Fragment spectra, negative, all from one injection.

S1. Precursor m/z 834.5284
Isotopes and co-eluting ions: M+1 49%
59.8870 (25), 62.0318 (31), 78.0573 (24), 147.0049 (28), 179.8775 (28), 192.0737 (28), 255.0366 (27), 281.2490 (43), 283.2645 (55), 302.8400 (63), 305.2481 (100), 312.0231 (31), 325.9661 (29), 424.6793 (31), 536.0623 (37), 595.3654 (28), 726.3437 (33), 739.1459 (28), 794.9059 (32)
Ion formula probably C46H77NO10P-. Some main peaks are unassigned, so the spectrum may be mixed. RT 725 s. Energy setting: 30.

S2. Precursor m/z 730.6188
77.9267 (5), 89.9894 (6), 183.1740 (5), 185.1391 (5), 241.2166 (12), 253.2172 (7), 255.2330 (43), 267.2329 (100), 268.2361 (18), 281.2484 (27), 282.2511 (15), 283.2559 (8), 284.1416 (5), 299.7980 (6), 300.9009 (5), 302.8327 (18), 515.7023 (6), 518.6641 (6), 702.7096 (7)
Candidate ion formulas, none certain: C42H84NO8- (45% of fragment height). Assuming C42H84NO8-: fragment formulas: 281.2484 C18H33O2-, 267.2329 C17H31O2-, 255.2330 C16H31O2-, 253.2172 C16H29O2-, 241.2166 C15H29O2-. The spectrum may be mixed. RT 725 s. Energy setting: 30.

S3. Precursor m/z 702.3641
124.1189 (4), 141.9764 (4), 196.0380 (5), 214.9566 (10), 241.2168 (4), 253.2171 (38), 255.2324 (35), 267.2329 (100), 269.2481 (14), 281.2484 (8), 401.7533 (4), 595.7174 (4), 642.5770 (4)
Candidate ion formulas, none certain: C41H52NO9- (71% of fragment height). Top candidate: [M-H]- of C41H53NO9. Assuming C41H52NO9-: fragments: 281.2484 C18H33O2-, 269.2481 C17H33O2-, 267.2329 C17H31O2-, 255.2324 C16H31O2-, 253.2171 C16H29O2-, 241.2168 C15H29O2-. RT 725 s. Energy setting: 30.

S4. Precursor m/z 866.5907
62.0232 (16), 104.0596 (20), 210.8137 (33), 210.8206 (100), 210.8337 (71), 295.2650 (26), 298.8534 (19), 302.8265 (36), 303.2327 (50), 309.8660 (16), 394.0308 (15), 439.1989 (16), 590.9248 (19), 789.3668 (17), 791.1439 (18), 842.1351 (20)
Ion formula probably C48H85NO10P-. Some main peaks are unassigned, so the spectrum may be mixed. RT 728 s. Energy setting: 30.

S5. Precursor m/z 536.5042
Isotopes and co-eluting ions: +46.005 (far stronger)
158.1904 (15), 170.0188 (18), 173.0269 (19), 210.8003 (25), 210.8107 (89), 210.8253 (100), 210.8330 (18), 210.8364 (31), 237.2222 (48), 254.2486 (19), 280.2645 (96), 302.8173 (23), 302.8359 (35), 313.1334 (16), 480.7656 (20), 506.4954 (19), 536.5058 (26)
Ion formula probably C34H66NO3-. Some main peaks are unassigned, so the spectrum may be mixed. RT 728 s. Energy setting: 30.

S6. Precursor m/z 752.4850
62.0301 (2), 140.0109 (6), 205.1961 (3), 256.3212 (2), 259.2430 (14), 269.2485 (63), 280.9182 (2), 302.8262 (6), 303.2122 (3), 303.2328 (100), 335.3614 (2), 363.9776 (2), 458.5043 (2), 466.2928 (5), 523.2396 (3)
Candidate ion formulas, none certain: C41H71NO9P- (66% of fragment height). RT 728 s. Energy setting: 30.

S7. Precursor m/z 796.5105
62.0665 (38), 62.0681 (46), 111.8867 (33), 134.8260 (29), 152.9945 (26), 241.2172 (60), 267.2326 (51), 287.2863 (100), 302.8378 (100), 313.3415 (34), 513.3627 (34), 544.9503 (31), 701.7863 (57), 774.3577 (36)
Ion formula probably C41H76NNaO10P-. Another ion of the same compound would help confirm this. Some main peaks are unassigned, so the spectrum may be mixed. The spectrum may be mixed. RT 728 s. Energy setting: 30.

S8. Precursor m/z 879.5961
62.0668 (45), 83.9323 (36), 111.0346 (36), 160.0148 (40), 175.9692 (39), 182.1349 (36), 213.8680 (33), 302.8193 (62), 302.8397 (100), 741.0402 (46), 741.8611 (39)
Ion formula probably C49H85NO10P-. The selected precursor is its M+1 isotope peak. RT 728 s. Energy setting: 30.

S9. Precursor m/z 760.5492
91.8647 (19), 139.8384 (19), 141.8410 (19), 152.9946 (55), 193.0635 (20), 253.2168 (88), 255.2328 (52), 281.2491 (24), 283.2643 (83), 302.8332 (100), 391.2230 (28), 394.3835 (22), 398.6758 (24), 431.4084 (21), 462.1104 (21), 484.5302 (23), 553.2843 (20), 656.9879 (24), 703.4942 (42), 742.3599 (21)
Ion formula probably C41H79NO9P-. The spectrum may be mixed. RT 728 s. Energy setting: 30.

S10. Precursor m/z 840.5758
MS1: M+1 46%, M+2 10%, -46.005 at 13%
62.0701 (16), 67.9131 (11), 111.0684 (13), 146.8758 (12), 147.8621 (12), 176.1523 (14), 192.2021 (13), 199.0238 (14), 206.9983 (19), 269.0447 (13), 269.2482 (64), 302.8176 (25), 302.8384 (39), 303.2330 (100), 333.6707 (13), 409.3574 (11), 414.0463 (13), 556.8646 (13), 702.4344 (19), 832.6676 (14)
Ion formula probably C46H83NO10P-. RT 729 s. Energy setting: 30.

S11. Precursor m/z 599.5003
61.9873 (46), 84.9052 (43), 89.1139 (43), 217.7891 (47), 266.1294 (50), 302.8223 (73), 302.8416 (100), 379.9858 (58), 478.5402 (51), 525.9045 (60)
Likely inorganic or metal-containing ion. RT 729 s. Energy setting: 30.

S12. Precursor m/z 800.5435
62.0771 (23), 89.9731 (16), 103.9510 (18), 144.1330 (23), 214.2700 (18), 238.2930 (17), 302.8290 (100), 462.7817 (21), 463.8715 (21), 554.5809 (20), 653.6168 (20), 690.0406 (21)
Ion formula probably C43H79NO10P-. Another ion of the same compound would help confirm this. Some main peaks are unassigned, so the spectrum may be mixed. RT 731 s. Energy setting: 30.

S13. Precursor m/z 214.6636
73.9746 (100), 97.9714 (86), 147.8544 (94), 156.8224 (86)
Likely inorganic or metal-containing ion. The spectrum may be mixed. RT 733 s. Energy setting: 30.

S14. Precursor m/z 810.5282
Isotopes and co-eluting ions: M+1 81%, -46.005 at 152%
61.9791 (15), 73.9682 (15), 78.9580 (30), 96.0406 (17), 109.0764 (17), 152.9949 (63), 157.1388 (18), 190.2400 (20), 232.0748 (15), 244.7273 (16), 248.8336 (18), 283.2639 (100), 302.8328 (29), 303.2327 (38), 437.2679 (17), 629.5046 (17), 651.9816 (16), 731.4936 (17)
Ion formula probably C44H77NO10P-. Likely class: Glycerophospholipids. RT 735 s. Energy setting: 30.
Assigned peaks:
- 78.9580 = O3P-
- 152.9949 = C3H6O5P-
- 232.0748 = C9H15NO4P-
- 283.2639 = C18H35O2-
- 303.2327 = C20H31O2-
- 437.2679 = C21H42O7P-
- 629.5046 = C40H70O3P-

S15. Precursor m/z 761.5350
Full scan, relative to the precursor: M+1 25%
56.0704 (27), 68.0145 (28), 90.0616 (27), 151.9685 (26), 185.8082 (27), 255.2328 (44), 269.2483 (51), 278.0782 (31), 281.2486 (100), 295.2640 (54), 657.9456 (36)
Likely formula C41H79O10P ([M-H]-, ion C41H78O10P-). Likely class: Glycerophospholipids. RT 735 s. Energy setting: 30.
Assigned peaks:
- 255.2328 = C16H31O2-
- 269.2483 = C17H33O2-
- 281.2486 = C18H33O2-
- 295.2640 = C19H35O2-

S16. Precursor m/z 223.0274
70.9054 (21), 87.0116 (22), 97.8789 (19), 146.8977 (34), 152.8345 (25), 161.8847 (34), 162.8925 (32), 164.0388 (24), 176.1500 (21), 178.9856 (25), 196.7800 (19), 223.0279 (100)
Likely inorganic or metal-containing ion. RT 735 s. Energy setting: 30.

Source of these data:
MS platform: Thermo Q Exactive HF-X Orbitrap
Sample metadata: method: data-dependent MS2, negative mode; run type: pooled QC; material: Hep3B Cells; chromatography: Reversed phase; Thermo Accucore C30 (150 x 2.1mm,2.6um)
Study: Hep3B PNPLA3 wild type and PNPLA3(I148M) lipidomics
Repository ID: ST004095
